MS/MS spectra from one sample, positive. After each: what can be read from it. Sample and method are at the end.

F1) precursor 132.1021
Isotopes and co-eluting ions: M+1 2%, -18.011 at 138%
81.0940 ... 6
86.0971 ... 100 C5H12N+ loss of CH2O2
107.8740 ... 8
132.1022 ... 8 C6H14NO2+ precursor
ID: Likely formula C6H13NO2 ([M+H]+, ion C6H14NO2+). Likely class: Carboxylic acids and derivatives. Confidence 0.84. Retention time: 1441 s.
Structure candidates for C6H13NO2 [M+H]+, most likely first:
- Isoleucine, CCC(C)C(N)C(=O)O (27%)
- Leucine, CC(C)CC(N)C(=O)O (5%)
- other (68%)

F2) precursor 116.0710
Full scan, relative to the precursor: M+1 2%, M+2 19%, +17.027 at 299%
70.0659 ... 100 C4H8N+ loss of CH2O2
98.0968 ... 9
116.0709 ... 29 C5H10NO2+ precursor
ID: Likely formula C5H9NO2 ([M+H]+, ion C5H10NO2+). Confidence 0.70. Retention time: 1034 s.
Structure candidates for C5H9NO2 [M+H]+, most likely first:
- Proline, O=C(O)C1CCCN1 (47%)
- Allylglycine, C=CCC(N)C(=O)O (4%)
- other (49%)

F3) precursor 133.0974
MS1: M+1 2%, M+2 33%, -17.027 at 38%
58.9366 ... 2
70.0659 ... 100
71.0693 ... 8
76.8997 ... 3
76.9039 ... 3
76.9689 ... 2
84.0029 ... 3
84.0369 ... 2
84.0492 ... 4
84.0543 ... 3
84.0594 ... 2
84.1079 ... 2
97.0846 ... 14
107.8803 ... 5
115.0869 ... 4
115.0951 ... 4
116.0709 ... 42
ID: Precursor loses NH3 to 116.0709. Tentative formulas, best first: C5H13N2O2+ (score 0.87, explains 40%). If right, neutral C5H12N2O2, [M+H]+. Under C5H13N2O2+: assigned ions: 116.0709 C5H10NO2+, 115.0869 C5H11N2O+, 70.0659 C4H8N+. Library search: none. Retention time: 1108 s.

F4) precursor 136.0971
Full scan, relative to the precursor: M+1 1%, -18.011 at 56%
55.0554 ... 11 C4H7+ loss of CH7NO3
58.9401 ... 8
71.0501 ... 25 C4H7O+ loss of CH7NO2
77.9451 ... 7
81.1157 ... 8
83.0501 ... 34 C5H7O+ loss of 2 H2O + NH3
93.1147 ... 9
100.0762 ... 11 C5H10NO+ loss of 2 H2O
101.0603 ... 60 C5H9O2+ loss of H2O + NH3
107.8851 ... 11
136.0970 ... 100 C5H14NO3+ precursor
ID: Ion formula probably C5H14NO3+. Confidence 0.83. Retention time: 1157 s.

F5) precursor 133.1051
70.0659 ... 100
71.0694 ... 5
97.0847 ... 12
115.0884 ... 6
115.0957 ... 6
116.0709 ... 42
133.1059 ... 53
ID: Formula: undetermined. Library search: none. The spectrum may be mixed. Retention time: 1088 s.

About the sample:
Organism: Homo sapiens
Mass spectrometer: Thermo Q Exactive HF hybrid Orbitrap
Study design: Global polar stool metabolomics in children at high risk of peanut allergy, comparing those who developed peanut allergy with those who stayed tolerant. Stool was sampled in infancy and again in mid-childhood from the same children.
Preparation in this study: Stool polar metabolite extraction at 10 mg/mL; HILIC (SeQuant ZIC-pHILIC) LC-MS/MS on Thermo Q Exactive HF with data-dependent acquisition.
Sample metadata: material: feces; clinical group: peanut allergic; chromatography: HILIC; SeQuant ZIC-pHILIC (150 x 2.1 mm,5um); allergic infant: Allergic 8 yrs
Dataset: Stool global metabolite levels in peanut allergy (Part 2)
